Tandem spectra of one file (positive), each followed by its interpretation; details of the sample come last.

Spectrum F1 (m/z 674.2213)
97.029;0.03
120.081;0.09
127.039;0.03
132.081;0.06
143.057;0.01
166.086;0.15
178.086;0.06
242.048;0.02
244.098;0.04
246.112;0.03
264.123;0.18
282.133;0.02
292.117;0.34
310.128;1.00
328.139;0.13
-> Small ions: 132.081 C9H10N+, 120.081 C8H10N+. Ranked ion formulas (unconfirmed): C29H41NO15P+ 0.18. RT = 34 s

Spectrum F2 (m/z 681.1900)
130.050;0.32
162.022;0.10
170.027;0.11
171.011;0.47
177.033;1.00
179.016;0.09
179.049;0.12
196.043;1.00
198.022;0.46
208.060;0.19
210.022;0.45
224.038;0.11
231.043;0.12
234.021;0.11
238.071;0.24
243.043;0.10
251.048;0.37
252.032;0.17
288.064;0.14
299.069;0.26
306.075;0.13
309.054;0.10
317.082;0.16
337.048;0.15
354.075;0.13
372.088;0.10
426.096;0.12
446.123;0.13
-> Small ions: 130.050 C5H8NO3+. RT = 32 s

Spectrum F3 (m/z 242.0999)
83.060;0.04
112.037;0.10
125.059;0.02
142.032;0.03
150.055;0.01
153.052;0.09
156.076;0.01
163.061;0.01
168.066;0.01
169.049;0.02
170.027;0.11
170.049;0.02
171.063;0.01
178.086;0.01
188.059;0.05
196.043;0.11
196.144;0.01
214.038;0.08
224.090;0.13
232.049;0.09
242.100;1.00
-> [M+Na]+ of C9H17NO5; best candidate, uncertain: pantothenic acid, CC(C)(CO)C(O)C(=O)NCCC(=O)O. RT = 39 s

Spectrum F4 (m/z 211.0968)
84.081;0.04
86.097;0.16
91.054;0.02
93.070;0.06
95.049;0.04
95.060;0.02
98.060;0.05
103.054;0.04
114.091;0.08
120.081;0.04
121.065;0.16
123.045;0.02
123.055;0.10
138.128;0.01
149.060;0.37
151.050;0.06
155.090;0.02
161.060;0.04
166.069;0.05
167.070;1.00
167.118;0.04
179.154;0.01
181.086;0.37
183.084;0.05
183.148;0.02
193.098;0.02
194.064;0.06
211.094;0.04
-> Precursor loses CH2O to 181.086. Small ions: 121.065 C8H9O+, 93.070 C7H9+. RT = 31 s

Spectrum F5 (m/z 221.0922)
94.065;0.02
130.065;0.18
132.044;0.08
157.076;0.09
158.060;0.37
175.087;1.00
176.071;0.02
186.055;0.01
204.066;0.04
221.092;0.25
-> [M+H]+ of C11H12N2O3; best candidate, uncertain: Oxindolylalanine, NC(CC1C(=O)Nc2ccccc21)C(=O)O. Likely class: Indoles and derivatives. RT = 36 s.
Chance of each structure for C11H12N2O3 [M+H]+: 0.64 Oxindolylalanine, NC(CC1C(=O)Nc2ccccc21)C(=O)O; 0.04 O=C(O)C1CC2c3ccccc3NOC2N1; 0.04 2-(3-amino-2-oxo-3,4-dihydro-1H-quinolin-4-yl)acetic acid, NC1C(=O)Nc2ccccc2C1CC(=O)O; 0.03 O=C(O)C1CC2(O)c3ccccc3NC2N1; 0.25 something else
Peak assignments: m/z 221.092 C11H13N2O3+ precursor; m/z 175.087 C10H11N2O+ (CH2O2 lost); m/z 158.060 C10H8NO+ (CH5NO2 lost); m/z 157.076 C10H9N2+ (CH2O2 + H2O lost); m/z 132.044 C8H6NO+ (C3H7NO2 lost); m/z 130.065 C9H8N+ (C2H5NO3 lost)

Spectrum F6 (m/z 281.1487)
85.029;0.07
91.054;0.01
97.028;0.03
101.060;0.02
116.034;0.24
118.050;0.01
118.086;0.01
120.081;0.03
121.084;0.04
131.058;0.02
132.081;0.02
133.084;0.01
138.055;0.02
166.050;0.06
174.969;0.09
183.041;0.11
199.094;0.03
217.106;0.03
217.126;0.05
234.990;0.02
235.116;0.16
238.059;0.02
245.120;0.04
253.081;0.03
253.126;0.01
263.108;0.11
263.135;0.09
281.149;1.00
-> Ion formula probably C14H21N2O4+. A better scan would help confirm this. RT = 38 s

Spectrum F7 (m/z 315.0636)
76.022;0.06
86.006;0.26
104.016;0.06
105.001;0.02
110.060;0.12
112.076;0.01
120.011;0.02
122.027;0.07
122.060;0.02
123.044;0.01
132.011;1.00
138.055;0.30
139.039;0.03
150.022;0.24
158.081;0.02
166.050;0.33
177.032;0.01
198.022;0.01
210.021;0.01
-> Ion formula probably C12H15N2O6S+. RT = 35 s.
Peak assignments: m/z 166.050 C8H8NO3+; m/z 150.022 C4H8NO3S+; m/z 138.055 C7H8NO2+; m/z 132.011 C4H6NO2S+; m/z 122.027 C3H8NO2S+; m/z 110.060 C6H8NO+; m/z 104.016 C3H6NOS+; m/z 86.006 C3H4NS+; m/z 76.022 C2H6NS+

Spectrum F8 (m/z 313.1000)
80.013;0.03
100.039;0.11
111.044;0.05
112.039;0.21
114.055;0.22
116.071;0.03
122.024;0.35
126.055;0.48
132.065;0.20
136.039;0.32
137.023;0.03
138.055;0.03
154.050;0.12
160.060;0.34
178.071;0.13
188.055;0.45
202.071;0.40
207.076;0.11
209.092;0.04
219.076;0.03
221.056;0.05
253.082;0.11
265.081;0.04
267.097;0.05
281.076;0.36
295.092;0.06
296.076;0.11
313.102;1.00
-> Small ions: 132.065 C5H10NO3+, 116.071 C5H10NO2+, 114.055 C5H8NO2+, 112.039 C5H6NO2+, 100.039 C4H6NO2+, 80.013 C4H2NO+. Ranked ion formulas (unconfirmed): C11H18N2NaO7+ 0.41. RT = 32 s

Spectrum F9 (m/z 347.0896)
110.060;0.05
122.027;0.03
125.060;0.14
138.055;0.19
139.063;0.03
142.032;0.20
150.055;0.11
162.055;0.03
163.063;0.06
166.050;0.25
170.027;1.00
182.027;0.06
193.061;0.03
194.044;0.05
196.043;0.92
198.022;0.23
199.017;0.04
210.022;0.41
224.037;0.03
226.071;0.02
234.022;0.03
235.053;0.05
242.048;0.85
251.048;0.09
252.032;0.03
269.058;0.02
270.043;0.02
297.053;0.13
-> Ion C13H19N2O7S+, likely [M+H]+ of C13H18N2O7S; structure open. RT = 32 s.
Peak assignments: m/z 297.053 C12H13N2O5S+ (CH6O2 lost); m/z 251.048 C11H11N2O3S+ (C2H8O4 lost); m/z 242.048 C10H12NO4S+; m/z 235.053 C11H11N2O2S+; m/z 210.022 C9H8NO3S+; m/z 198.022 C8H8NO3S+; m/z 196.043 C9H10NO2S+; m/z 194.044 C9H8NO4+; m/z 182.027 C8H8NO2S+; m/z 170.027 C7H8NO2S+; m/z 166.050 C8H8NO3+; m/z 150.055 C8H8NO2+; m/z 142.032 C6H8NOS+; m/z 138.055 C7H8NO2+; m/z 125.060 C7H9O2+; m/z 110.060 C6H8NO+

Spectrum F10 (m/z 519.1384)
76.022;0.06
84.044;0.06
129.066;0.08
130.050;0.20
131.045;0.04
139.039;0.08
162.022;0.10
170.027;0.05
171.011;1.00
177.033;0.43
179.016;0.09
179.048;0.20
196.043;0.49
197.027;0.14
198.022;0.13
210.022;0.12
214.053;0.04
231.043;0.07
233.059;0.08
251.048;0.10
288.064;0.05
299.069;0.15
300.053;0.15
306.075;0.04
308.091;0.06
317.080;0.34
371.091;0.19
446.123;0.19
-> Ion C19H27N4O11S+, likely [M+H]+ of C19H26N4O11S; structure open. RT = 31 s.
Peak assignments: m/z 446.123 C17H24N3O9S+ (C2H3NO2 lost); m/z 371.091 C15H19N2O7S+; m/z 317.080 C12H17N2O6S+; m/z 300.053 C12H14NO6S+; m/z 299.069 C12H15N2O5S+; m/z 214.053 C9H12NO3S+; m/z 210.022 C9H8NO3S+; m/z 198.022 C8H8NO3S+; m/z 197.027 C9H9O3S+; m/z 196.043 C9H10NO2S+; m/z 179.016 C9H7O2S+; m/z 171.011 C7H7O3S+; m/z 170.027 C7H8NO2S+; m/z 162.022 C5H8NO3S+; m/z 139.039 C7H7O3+; m/z 131.045 C4H7N2O3+; m/z 130.050 C5H8NO3+; m/z 129.066 C5H9N2O2+; m/z 84.044 C4H6NO+; m/z 76.022 C2H6NS+

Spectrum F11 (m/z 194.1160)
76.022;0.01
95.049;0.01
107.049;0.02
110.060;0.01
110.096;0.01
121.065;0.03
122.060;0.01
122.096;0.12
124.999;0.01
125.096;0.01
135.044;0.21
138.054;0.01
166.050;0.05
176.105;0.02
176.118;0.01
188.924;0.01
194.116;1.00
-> Small ions: 125.096 C8H13O+, 122.096 C8H12N+. RT = 30 s

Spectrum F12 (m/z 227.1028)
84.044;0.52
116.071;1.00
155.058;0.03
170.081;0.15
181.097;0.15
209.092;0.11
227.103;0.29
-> Tentatively PyroGlu-Pro, O=C1CCC(C(=O)N2CCCC2C(=O)O)N1 or a related isomer (C10H14N2O4, [M+H]+). Likely class: Carboxylic acids and derivatives. RT = 37 s.
Chance of each structure for C10H14N2O4 [M+H]+: 0.53 PyroGlu-Pro, O=C1CCC(C(=O)N2CCCC2C(=O)O)N1; 0.05 CC1=NC(C(=O)N2CCCC2C(=O)O)CO1; 0.03 Cyclo(Pro-Glu), O=C(O)CCC1NC(=O)C2CCCN2C1=O; 0.39 something else
Peak assignments: m/z 227.103 C10H15N2O4+ precursor; m/z 209.092 C10H13N2O3+ (H2O lost); m/z 181.097 C9H13N2O2+ (CH2O2 lost); m/z 170.081 C8H12NO3+ (C2H3NO lost); m/z 116.071 C5H10NO2+; m/z 84.044 C4H6NO+

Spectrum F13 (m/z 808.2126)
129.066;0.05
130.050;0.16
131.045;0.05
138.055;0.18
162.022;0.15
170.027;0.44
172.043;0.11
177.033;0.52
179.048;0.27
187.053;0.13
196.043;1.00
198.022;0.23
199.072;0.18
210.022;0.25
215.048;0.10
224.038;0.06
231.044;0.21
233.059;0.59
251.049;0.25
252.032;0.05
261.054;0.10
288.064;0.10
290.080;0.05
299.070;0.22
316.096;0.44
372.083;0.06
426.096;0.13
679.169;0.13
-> Precursor loses C5H7NO3 to 679.169. Small ions: 130.050 C5H8NO3+. RT = 35 s

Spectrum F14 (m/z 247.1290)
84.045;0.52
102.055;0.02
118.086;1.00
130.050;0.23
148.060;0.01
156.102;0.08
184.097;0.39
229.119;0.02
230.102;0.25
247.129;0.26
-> [M+H]+ of C10H18N2O5, probably gamma-glutamylvaline, CC(C)C(NC(=O)CCC(N)C(=O)O)C(=O)O. RT = 30 s.
Chance of each structure for C10H18N2O5 [M+H]+: 0.72 gamma-glutamylvaline, CC(C)C(NC(=O)CCC(N)C(=O)O)C(=O)O; 0.08 2-amino-5-[[(1S)-1-carboxybutyl]amino]-5-oxopentanoic acid, CCCC(NC(=O)CCC(N)C(=O)O)C(=O)O; 0.20 something else
Peak assignments: m/z 247.129 C10H19N2O5+ precursor; m/z 230.102 C10H16NO5+ (NH3 lost); m/z 184.097 C9H14NO3+ (CH5NO2 lost); m/z 156.102 C8H14NO2+ (C2H5NO3 lost); m/z 130.050 C5H8NO3+; m/z 118.086 C5H12NO2+; m/z 84.045 C4H6NO+

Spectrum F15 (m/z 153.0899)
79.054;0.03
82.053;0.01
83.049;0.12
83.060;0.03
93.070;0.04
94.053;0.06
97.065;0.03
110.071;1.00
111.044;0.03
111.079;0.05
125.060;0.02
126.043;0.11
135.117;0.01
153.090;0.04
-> Ion C9H13O2+, likely [M+H]+ of C9H12O2; structure open. RT = 26 s

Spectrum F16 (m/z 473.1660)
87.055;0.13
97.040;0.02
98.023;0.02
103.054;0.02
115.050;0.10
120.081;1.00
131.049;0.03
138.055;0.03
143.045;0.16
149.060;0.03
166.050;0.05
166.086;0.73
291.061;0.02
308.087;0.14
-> Small ions: 143.045 C5H7N2O3+, 120.081 C8H10N+, 115.050 C4H7N2O2+, 87.055 C3H7N2O+. Often a marker: 120.081 (phenylalanine immonium); isomers are possible. Ranked ion formulas (unconfirmed): C22H25N4O8+ 0.09. RT = 33 s

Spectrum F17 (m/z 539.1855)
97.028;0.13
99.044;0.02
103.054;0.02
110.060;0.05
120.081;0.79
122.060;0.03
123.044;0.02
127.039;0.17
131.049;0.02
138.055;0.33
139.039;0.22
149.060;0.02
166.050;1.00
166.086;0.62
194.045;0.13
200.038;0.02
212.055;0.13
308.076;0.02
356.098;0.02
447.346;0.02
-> Small ions: 120.081 C8H10N+. Often a marker: 120.081 (phenylalanine immonium); isomers are possible. Ranked ion formulas (unconfirmed): C24H31N2O12+ 0.08. RT = 34 s

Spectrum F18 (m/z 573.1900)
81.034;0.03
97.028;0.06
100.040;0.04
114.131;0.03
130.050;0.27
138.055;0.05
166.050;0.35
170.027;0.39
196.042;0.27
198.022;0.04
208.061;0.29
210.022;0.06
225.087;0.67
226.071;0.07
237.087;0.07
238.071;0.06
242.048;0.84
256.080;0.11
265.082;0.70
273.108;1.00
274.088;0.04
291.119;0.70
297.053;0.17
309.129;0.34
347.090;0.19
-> Small ions: 130.050 C5H8NO3+. Ranked ion formulas (unconfirmed): C28H33N2O9S+ 0.09. RT = 38 s

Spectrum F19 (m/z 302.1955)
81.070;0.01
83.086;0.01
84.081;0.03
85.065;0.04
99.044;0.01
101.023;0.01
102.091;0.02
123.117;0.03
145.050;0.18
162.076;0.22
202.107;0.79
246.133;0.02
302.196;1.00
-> [M+H]+ of C15H27NO5, probably CC1(C)CC(O)CC(C)(C)N1CCOC(=O)CCC(=O)O. RT = 37 s.
Chance of each structure for C15H27NO5 [M+H]+: 0.73 CC1(C)CC(O)CC(C)(C)N1CCOC(=O)CCC(=O)O; 0.27 something else
Peak assignments: m/z 302.196 C15H28NO5+ precursor; m/z 202.107 C9H16NO4+; m/z 162.076 C6H12NO4+; m/z 145.050 C6H9O4+; m/z 85.065 C5H9O+

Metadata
Organism: Zea mays
Acquired on: Q-Exactive
Preparation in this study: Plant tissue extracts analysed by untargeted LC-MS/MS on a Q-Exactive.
Run details: treatment: uninoculated control; material: root; time: time point T4
Project: Corn Time Laps II
